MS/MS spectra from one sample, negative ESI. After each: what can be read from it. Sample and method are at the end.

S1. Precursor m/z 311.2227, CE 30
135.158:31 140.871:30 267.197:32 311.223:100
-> Tentative composition C18H31O4-. The spectrum may be mixed. RT = 7.1 min

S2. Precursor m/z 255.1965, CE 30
87.009:6[C3H3O3- (C12H24 lost)] 169.125:6 255.197:100[C15H27O3- (precursor)]
-> Composition C15H27O3-; not identified further. This scan alone may not settle the call. (p = 0.94) The spectrum may be mixed. RT = 7.1 min.
Ranked candidates for C15H28O3 [M-H]-: 0.14 CC1CCC(CCCC(C)(O)CC(=O)O)C1(C)C; 0.86 something else

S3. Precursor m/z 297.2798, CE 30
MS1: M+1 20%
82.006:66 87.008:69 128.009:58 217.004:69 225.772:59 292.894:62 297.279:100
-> Composition C19H37O2-; not identified further. This scan alone may not settle the call. Some main peaks are unassigned, so the spectrum may be mixed. RT = 7.1 min

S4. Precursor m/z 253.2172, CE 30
67.021:12 81.956:11 209.154:87[C13H21O2- (C3H8 lost)] 253.217:100[C16H29O2- (precursor)]
-> C16H29O2-; most likely C16H30O2 as [M-H]-. No structure assigned. (p = 0.82) The spectrum may be mixed. RT = 7.1 min

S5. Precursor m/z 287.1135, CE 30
59.014:100[C2H3O2-] 87.009:7[C3H3O3-] 150.022:8 154.923:6 203.974:8 227.974:16 287.114:13[C13H19O7- (precursor)]
-> Tentative composition C13H19O7-. (p = 0.56) The spectrum may be mixed. RT = 7.1 min

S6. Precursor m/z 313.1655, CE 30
59.014:100[C2H3O2-] 82.023:14 91.022:13 99.060:14 204.243:13 295.229:16 313.167:27[C16H25O6- (precursor)]
-> Tentative composition C16H25O6-. This scan alone may not settle the call. (p = 0.83) The spectrum may be mixed. RT = 7.1 min

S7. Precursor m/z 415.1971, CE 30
55.993:7 59.014:100[C2H3O2-] 87.008:10[C3H3O3-] 122.006:8 267.898:8
-> Tentative composition C20H31O9-. (p = 0.80) The spectrum may be mixed. RT = 7.1 min

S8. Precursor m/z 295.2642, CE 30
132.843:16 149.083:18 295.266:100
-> Tentative composition C19H35O2-. This scan alone may not settle the call. The spectrum may be mixed. RT = 7.1 min

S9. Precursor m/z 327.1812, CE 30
59.014:100[C2H3O2-] 87.009:35[C3H3O3-] 96.067:27 99.046:36[C5H7O2-] 113.061:50[C6H9O2-] 316.198:38
-> Tentative composition C17H27O6-. (p = 0.62) The spectrum may be mixed. RT = 7.1 min

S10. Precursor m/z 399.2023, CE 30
59.014:100[C2H3O2-] 64.942:29 72.962:25 167.813:29
-> Tentative composition C20H31O8-. (p = 0.85) The spectrum may be mixed. RT = 7.1 min

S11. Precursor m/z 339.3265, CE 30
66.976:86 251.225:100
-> Tentative composition C22H43O2-. This scan alone may not settle the call. The spectrum may be mixed. RT = 7.1 min

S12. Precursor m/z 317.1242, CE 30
57.035:22[C3H5O-] 59.014:100[C2H3O2-] 66.919:14 87.009:24[C3H3O3-] 90.006:15 95.050:14[C6H7O-] 99.045:55[C5H7O2-] 235.972:15 257.104:18[C12H17O6- (C2H4O2 lost)]
-> Tentative composition C14H21O8-. (p = 0.57) The spectrum may be mixed. RT = 7.1 min

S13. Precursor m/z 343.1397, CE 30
59.014:100[C2H3O2-] 87.009:40[C3H3O3-] 122.958:28 237.235:20 291.958:26 343.137:30[C16H23O8- (precursor)]
-> Composition C16H23O8-; not identified further. This scan alone may not settle the call. (p = 0.95) The spectrum may be mixed. RT = 7.1 min

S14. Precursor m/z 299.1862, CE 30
59.014:80[C2H3O2-] 73.030:27[C3H5O2-] 87.009:55[C3H3O3-] 198.914:34 217.004:47 299.188:100[C16H27O5- (precursor)]
-> Tentative composition C16H27O5-. (p = 0.89) The spectrum may be mixed. RT = 7.1 min

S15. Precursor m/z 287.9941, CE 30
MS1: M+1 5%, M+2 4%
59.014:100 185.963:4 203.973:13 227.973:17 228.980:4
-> Neutral losses: C2H4O2 to 227.973. Formula candidates: C8H8N3O5P2- (67% of fragment height). The first would be C8H9N3O5P2 as [M-H]-. Assuming C8H8N3O5P2-: main product ions: 227.973 C6H4N3O3P2-, 203.973 C4H4N3O3P2-, 59.014 C2H3O2-. RT = 7.1 min

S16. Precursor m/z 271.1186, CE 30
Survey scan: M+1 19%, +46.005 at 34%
57.933:22 59.014:50[C2H3O2-] 87.009:44[C3H3O3- (C10H16O3 lost)] 99.046:26[C5H7O2- (C8H12O4 lost)] 160.952:21 183.102:24[C10H15O3- (C3H4O3 lost)] 211.780:21 271.119:100[C13H19O6- (precursor)]
-> Tentative composition C13H19O6-. (p = 0.59). RT = 7.1 min

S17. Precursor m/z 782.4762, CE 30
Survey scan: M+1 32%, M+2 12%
96.037:8 97.025:8 257.228:17[C19H29-] 267.155:9 301.218:100 362.731:8 486.254:9 506.880:8
-> Likely the lipid PE 40:10 (C45H70NO8P, [M-H]-). (p = 0.75). RT = 7.1 min

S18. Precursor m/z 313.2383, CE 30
53.061:22 59.014:100[C2H3O2-] 87.009:34[C3H3O3-] 91.022:31 148.850:23 270.743:22 313.239:74[C18H33O4- (precursor)]
-> Tentative composition C18H33O4-. (p = 0.57) The spectrum may be mixed. RT = 7.1 min

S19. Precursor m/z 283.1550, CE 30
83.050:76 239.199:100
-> Composition C15H23O5-; not identified further. This scan alone may not settle the call. The spectrum may be mixed. RT = 7.1 min

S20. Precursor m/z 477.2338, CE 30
57.035:31[C3H5O-] 59.014:100[C2H3O2-] 97.067:36[C6H9O-] 110.041:22 132.887:21 297.280:58
-> Tentative composition C22H37O11-. (p = 0.57) The spectrum may be mixed. RT = 7.1 min

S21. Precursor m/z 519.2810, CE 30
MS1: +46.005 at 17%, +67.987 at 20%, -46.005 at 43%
59.014:100[C2H3O2-] 87.009:39[C3H3O3-] 145.053:32 232.807:36 264.847:35
-> Tentative composition C25H43O11-. This scan alone may not settle the call. (p = 0.76). RT = 7.1 min

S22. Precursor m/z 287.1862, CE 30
59.014:100[C2H3O2-] 87.009:7[C3H3O3-] 113.062:4[C6H9O2- (C9H18O3 lost)] 185.964:6 203.973:8 227.974:13 228.979:5 287.186:5[C15H27O5- (precursor)]
-> Tentative composition C15H27O5-. This ion alone may not settle the call. (p = 0.77) The spectrum may be mixed. RT = 7.1 min

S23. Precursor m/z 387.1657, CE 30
59.014:100[C2H3O2-] 143.072:30[C7H11O3-] 319.860:19
-> Tentative composition C18H27O9-. (p = 0.90) The spectrum may be mixed. RT = 7.1 min

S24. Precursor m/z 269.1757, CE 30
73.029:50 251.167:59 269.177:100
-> Composition C15H25O4-; not identified further. This scan alone may not settle the call. The spectrum may be mixed. RT = 7.1 min

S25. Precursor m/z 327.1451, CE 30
59.014:100[C2H3O2-] 70.931:32 91.860:28 115.076:39[C6H11O2-] 158.857:29 264.236:29
-> Tentative composition C16H23O7-. This scan alone may not settle the call. (p = 0.89) The spectrum may be mixed. RT = 7.2 min

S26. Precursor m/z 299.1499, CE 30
59.014:100[C2H3O2-] 73.030:36[C3H5O2-] 87.009:52[C3H3O3-] 99.046:32[C5H7O2-] 113.060:41[C6H9O2- (C9H14O4 lost)] 217.003:71 299.151:77[C15H23O6- (precursor)]
-> Composition C15H23O6-; not identified further. This scan alone may not settle the call. (p = 0.93) The spectrum may be mixed. RT = 7.2 min

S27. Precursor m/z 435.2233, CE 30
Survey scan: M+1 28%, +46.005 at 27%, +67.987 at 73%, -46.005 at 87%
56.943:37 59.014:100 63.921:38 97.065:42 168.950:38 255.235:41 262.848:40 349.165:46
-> Tentative composition C20H35O10-. This scan alone may not settle the call. RT = 7.2 min

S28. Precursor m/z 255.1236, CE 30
50.985:43 87.009:50[C3H3O3- (C10H16O2 lost)] 173.045:50[C7H9O5- (C6H10 lost)] 255.125:100[C13H19O5- (precursor)]
-> Composition C13H19O5-; not identified further. This scan alone may not settle the call. (p = 0.97) The spectrum may be mixed. RT = 7.2 min

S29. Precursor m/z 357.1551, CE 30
57.034:27[C3H5O-] 57.078:26 59.014:100[C2H3O2-] 76.954:24 87.009:54[C3H3O3-]
-> Composition C17H25O8-; not identified further. This scan alone may not settle the call. (p = 0.95) The spectrum may be mixed. RT = 7.2 min

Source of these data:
Mass spectrometer: Thermo Orbitrap ID-X Tribrid
Run type: pooled QC
Method: negative mode lipidomics, C18
This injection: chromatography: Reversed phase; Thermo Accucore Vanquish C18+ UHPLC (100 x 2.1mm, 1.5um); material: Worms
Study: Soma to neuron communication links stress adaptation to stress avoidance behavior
